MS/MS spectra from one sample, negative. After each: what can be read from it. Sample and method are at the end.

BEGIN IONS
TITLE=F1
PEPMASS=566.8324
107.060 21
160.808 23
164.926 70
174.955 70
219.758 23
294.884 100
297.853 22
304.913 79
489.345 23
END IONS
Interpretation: Likely inorganic or metal-containing ion. Estimated probability 0.80. It comes off at 686 s. Energy setting: 35.

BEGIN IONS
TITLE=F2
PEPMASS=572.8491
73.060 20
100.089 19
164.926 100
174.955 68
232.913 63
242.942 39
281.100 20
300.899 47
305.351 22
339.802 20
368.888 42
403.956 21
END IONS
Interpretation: Likely inorganic or metal-containing ion. Estimated probability 0.80. It comes off at 686 s. Energy setting: 35.

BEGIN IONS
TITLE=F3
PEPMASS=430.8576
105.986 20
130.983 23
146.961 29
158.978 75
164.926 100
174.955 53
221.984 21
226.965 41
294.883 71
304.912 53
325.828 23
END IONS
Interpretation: Likely inorganic or metal-containing ion. Estimated probability 0.80. It comes off at 687 s. Energy setting: 35.

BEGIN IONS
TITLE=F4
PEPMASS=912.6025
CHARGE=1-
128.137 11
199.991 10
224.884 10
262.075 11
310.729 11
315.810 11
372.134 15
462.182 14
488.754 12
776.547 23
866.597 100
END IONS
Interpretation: Tentative composition C49H87NO12P-. Another ion of the same compound would help confirm this. It comes off at 687 s. Energy setting: 35.

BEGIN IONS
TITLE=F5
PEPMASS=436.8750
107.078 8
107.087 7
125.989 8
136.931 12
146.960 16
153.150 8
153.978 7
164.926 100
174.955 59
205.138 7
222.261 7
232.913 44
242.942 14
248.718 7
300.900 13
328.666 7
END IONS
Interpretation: Likely inorganic or metal-containing ion. Estimated probability 0.80. It comes off at 687 s. Energy setting: 35.

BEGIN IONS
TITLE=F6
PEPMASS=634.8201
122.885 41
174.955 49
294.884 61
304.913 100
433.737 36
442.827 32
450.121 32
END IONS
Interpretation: Likely inorganic or metal-containing ion. Estimated probability 0.65. It comes off at 687 s. Energy setting: 35.

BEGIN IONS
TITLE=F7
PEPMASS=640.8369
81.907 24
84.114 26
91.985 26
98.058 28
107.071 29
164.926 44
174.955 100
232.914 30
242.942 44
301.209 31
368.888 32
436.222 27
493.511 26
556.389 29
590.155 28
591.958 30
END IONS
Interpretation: Likely inorganic or metal-containing ion. This scan alone may not settle the call. Estimated probability 0.78. The spectrum may be mixed. It comes off at 687 s. Energy setting: 35.

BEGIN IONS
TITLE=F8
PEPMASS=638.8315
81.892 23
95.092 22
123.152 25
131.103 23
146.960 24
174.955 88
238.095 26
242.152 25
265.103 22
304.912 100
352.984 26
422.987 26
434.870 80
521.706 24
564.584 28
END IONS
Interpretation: Likely inorganic or metal-containing ion. Estimated probability 0.65. It comes off at 688 s. Energy setting: 35.

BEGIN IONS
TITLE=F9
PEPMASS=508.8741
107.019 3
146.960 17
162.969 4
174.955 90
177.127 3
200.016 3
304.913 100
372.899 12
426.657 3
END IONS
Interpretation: Likely inorganic or metal-containing ion. Estimated probability 0.80. It comes off at 688 s. Energy setting: 35.

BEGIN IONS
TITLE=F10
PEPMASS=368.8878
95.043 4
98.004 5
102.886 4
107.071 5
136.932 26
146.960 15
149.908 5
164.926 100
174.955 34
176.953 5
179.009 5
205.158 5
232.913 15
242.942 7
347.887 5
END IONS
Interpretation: Likely inorganic or metal-containing ion. Estimated probability 0.80. The spectrum may be mixed. It comes off at 688 s. Energy setting: 35.

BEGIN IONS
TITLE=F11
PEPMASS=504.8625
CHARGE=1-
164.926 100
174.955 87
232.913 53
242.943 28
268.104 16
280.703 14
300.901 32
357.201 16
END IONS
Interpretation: Likely inorganic or metal-containing ion. Estimated probability 0.80. It comes off at 688 s. Energy setting: 35.

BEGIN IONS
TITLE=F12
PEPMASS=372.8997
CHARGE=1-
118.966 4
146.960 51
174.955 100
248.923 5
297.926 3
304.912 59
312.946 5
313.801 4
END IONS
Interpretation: Likely inorganic or metal-containing ion. Estimated probability 0.80. It comes off at 689 s. Energy setting: 35.

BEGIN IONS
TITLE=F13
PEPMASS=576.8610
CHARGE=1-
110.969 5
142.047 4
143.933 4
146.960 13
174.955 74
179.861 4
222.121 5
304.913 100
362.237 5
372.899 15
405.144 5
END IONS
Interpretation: Likely inorganic or metal-containing ion. Estimated probability 0.80. It comes off at 689 s. Energy setting: 35.

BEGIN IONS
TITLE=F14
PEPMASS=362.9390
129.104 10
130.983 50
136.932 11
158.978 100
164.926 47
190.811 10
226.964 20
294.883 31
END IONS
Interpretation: Likely inorganic or metal-containing ion. Estimated probability 0.80. It comes off at 689 s. Energy setting: 35.

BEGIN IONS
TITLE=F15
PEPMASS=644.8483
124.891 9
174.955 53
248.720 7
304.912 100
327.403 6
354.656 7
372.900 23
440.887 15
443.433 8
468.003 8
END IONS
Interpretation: Likely inorganic or metal-containing ion. Estimated probability 0.80. It comes off at 689 s. Energy setting: 35.

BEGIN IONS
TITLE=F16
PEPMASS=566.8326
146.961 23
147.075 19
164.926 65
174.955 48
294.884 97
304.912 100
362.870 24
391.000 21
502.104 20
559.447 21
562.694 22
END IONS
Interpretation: Likely inorganic or metal-containing ion. Estimated probability 0.80. It comes off at 689 s. Energy setting: 35.

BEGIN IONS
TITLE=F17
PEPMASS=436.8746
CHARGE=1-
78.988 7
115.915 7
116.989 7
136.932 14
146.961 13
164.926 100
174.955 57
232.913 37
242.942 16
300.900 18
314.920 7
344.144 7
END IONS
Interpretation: Likely inorganic or metal-containing ion. Estimated probability 0.80. It comes off at 690 s. Energy setting: 35.

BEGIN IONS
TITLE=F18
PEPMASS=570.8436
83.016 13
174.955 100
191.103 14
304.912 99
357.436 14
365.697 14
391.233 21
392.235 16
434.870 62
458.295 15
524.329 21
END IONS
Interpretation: Likely inorganic or metal-containing ion. Estimated probability 0.80. It comes off at 690 s. Energy setting: 35.

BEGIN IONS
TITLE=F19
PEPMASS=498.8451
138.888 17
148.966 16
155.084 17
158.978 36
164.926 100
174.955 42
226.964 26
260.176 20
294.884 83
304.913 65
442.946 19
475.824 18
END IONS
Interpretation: Likely inorganic or metal-containing ion. Estimated probability 0.80. It comes off at 690 s. Energy setting: 35.

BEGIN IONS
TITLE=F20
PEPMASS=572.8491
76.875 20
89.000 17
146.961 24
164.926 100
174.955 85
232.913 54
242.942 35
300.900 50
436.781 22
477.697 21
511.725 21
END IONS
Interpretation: Likely inorganic or metal-containing ion. Estimated probability 0.80. It comes off at 690 s. Energy setting: 35.

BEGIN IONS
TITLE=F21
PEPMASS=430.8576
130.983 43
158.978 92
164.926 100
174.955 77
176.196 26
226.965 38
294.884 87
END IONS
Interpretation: Likely inorganic or metal-containing ion. Estimated probability 0.80. It comes off at 690 s. Energy setting: 35.

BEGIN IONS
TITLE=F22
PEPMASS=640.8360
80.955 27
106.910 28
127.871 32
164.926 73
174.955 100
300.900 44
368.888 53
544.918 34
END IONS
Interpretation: Likely inorganic or metal-containing ion. Estimated probability 0.80. The spectrum may be mixed. It comes off at 690 s. Energy setting: 35.

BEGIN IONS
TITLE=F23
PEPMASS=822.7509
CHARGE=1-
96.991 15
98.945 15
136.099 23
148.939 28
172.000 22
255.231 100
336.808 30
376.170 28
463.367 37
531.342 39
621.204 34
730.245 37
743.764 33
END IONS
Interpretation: The ion is C51H100NO6-. This scan alone may not settle the call. Some main peaks are unassigned, so the spectrum may be mixed. It comes off at 691 s. Energy setting: 35.

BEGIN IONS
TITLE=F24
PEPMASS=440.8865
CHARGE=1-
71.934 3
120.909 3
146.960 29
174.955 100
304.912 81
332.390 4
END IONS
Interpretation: Likely inorganic or metal-containing ion. This scan alone may not settle the call. Estimated probability 0.78. It comes off at 691 s. Energy setting: 35.

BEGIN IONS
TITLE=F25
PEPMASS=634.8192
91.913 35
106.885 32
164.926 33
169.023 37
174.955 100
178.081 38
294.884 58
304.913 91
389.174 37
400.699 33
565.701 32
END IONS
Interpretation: Likely inorganic or metal-containing ion. Estimated probability 0.65. It comes off at 691 s. Energy setting: 35.

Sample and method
Organism or sample type: Homo sapiens
Mass spectrometer: Obitrap ID-X Tribrid
Material: tibial bone
Method: HILIC, negative ESI, metabolomics
Decomposition stage: Fresh
Time: 2-10 days (fresh, pre-placement)
Clinical group: deceased body donor
Project: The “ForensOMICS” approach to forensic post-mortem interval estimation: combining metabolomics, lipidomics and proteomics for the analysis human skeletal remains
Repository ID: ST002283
